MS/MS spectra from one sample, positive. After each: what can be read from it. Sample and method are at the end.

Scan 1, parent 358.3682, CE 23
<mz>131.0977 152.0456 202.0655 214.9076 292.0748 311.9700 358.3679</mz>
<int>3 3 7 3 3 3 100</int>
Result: Tentative composition C22H48NO2+. The spectrum may be mixed. It comes off at 294 s.

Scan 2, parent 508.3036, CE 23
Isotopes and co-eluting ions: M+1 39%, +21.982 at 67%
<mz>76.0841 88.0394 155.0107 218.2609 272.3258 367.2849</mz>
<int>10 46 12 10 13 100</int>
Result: A weak lead: LPS O-18:2, C24H46NO8P, [M+H]+. Estimated probability 0.58. It comes off at 292 s.
Peak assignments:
  88.0394 C3H6NO2+
  155.0107 C3H8O5P+
  367.2849 C22H39O4+ loss of C2H8NO4P

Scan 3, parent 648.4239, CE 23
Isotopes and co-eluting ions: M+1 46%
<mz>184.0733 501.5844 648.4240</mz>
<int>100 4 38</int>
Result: Tentative composition C33H63NO9P+. A better scan would help confirm this. Estimated probability 0.81. It comes off at 296 s.
Peak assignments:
  184.0733 C5H15NO4P+
  648.4240 C33H63NO9P+ (precursor)

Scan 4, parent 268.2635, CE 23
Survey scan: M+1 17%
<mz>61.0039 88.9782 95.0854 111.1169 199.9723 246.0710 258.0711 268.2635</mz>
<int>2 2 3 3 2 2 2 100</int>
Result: Tentative composition C17H34NO+. It comes off at 296 s.

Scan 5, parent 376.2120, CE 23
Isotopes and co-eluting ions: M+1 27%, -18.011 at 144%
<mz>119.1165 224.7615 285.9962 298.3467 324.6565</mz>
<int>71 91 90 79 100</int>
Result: Tentative composition C21H30NO5+. Some main peaks are unassigned, so the spectrum may be mixed. It comes off at 294 s.

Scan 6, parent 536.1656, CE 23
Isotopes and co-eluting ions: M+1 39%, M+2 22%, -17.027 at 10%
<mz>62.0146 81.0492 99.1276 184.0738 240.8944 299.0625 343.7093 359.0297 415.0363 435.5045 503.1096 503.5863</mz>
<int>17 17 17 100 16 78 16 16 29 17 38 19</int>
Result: Reads as siloxane background ion. Estimated probability 0.95. It comes off at 290 s.

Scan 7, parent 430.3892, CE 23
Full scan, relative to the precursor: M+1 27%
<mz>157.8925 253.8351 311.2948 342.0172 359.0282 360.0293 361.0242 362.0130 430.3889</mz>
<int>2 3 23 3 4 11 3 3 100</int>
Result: Tentative composition C25H52NO4+. It comes off at 293 s.

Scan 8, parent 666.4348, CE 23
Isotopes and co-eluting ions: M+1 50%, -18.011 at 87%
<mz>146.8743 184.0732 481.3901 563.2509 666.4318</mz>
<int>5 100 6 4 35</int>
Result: A weak lead: PC 25:1;O2, C33H64NO10P, [M+H]+. Estimated probability 0.52. It comes off at 295 s.
Peak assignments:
  184.0732 C5H15NO4P+
  666.4318 C33H65NO10P+ (precursor)

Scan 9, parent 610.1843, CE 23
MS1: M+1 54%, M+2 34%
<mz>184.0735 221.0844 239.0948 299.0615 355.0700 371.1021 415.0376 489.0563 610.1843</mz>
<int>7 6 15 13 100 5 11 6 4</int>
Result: Reads as siloxane background ion. Estimated probability 0.95. It comes off at 294 s.

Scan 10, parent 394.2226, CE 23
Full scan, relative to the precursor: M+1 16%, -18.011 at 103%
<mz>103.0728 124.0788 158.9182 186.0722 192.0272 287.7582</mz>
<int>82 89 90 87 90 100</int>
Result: Tentative composition C21H32NO6+. A better scan would help confirm this. It comes off at 292 s.

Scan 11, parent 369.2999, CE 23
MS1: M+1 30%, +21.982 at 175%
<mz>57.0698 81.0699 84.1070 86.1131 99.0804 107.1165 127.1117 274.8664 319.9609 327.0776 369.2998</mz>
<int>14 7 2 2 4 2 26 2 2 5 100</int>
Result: Tentative composition C22H41O4+. It comes off at 294 s.
Peak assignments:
  57.0698 C4H9+
  81.0699 C6H9+
  99.0804 C6H11O+
  127.1117 C8H15O+
  369.2998 C22H41O4+ (precursor)

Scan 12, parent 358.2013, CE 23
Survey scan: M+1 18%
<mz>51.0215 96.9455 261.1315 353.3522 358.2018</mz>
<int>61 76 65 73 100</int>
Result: Tentative composition C21H28NO4+. It comes off at 292 s.

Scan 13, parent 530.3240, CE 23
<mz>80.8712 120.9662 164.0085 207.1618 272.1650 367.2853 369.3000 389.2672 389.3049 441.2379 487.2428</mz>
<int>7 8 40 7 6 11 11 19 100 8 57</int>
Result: Probably LPE 22:4, C27H48NO7P, as [M+H]+. Estimated probability 0.77. The spectrum may be mixed. It comes off at 291 s.
Peak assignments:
  272.1650 C17H22NO2+
  369.3000 C22H41O4+ loss of C5H8NO3P
  389.3049 C25H41O3+ loss of C2H8NO4P

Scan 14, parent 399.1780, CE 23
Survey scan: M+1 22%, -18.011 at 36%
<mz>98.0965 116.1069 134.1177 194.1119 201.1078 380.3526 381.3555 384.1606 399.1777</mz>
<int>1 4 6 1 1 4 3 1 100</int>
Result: Tentative composition C21H28NaO6+. This ion alone may not settle the call. It comes off at 293 s.

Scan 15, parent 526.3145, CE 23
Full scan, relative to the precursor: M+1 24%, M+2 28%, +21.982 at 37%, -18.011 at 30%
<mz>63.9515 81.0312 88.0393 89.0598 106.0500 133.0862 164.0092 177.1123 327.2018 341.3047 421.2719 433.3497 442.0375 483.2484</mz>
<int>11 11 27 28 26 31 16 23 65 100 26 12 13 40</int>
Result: Probably LPS 18:0, C24H48NO9P, as [M+H]+. Estimated probability 0.87. It comes off at 295 s.
Peak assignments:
  88.0393 C3H6NO2+
  89.0598 C4H9O2+
  106.0500 C3H8NO3+
  133.0862 C6H13O3+
  177.1123 C8H17O4+
  341.3047 C21H41O3+ loss of C3H8NO6P
  421.2719 C21H42O6P+ loss of C3H7NO3

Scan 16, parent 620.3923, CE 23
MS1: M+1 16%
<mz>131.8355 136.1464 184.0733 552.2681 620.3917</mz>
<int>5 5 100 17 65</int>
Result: Tentative composition C31H59NO9P+. Class: Glycerophospholipids. Estimated probability 0.82. It comes off at 289 s.
Peak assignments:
  184.0733 C5H15NO4P+
  620.3917 C31H59NO9P+ (precursor)

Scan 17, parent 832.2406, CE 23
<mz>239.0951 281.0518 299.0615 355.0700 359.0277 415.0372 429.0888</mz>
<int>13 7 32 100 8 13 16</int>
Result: Reads as siloxane background ion. Estimated probability 0.95. It comes off at 288 s.

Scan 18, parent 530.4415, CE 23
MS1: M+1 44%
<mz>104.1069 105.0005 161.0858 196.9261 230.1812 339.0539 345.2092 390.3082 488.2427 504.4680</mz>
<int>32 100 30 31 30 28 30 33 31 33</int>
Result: The ion is C30H60NO6+. A better scan would help confirm this. Some main peaks are unassigned, so the spectrum may be mixed. It comes off at 294 s.

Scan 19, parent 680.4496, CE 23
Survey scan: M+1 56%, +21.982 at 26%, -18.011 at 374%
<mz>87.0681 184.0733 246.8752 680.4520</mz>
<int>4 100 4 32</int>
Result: Tentative composition C34H67NO10P+. Estimated probability 0.82. It comes off at 293 s.
Peak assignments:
  184.0733 C5H15NO4P+
  680.4520 C34H67NO10P+ (precursor)

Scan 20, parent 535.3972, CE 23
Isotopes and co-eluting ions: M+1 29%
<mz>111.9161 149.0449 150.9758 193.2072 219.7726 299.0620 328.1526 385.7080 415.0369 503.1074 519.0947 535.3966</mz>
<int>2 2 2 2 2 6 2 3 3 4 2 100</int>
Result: Tentative composition C30H56NaO6+. A better scan would help confirm this. It comes off at 294 s.

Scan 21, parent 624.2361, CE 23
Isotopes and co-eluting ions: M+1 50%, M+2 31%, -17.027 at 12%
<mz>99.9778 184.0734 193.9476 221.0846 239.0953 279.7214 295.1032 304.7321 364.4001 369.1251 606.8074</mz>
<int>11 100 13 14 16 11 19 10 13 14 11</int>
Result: Tentative formulas, best first: C30H37F3N3O6S+, score 0.19. It comes off at 299 s.

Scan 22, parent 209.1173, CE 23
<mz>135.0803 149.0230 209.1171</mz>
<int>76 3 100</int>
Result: C12H17O3+; most likely C12H16O3 as [M+H]+. No structure assigned. Estimated probability 0.78. It comes off at 292 s.
Peak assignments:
  135.0803 C9H11O+ loss of C3H6O2
  209.1171 C12H17O3+ (precursor)

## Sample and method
Organism or sample type: Homo sapiens
Acquired on: Thermo Orbitrap Exploris 240
Study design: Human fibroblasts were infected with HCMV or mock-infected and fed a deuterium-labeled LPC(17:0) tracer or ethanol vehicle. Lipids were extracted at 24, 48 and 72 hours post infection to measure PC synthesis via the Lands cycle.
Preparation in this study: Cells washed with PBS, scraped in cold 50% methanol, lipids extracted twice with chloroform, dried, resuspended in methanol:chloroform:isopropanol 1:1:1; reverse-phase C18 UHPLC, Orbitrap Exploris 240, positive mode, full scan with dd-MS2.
Sample metadata: time: 24 hours post infection; material: cultured fibroblast cells; treatment: HCMV infection (TB40/E-GFP); strain: HFF-hTERT fibroblasts
Title: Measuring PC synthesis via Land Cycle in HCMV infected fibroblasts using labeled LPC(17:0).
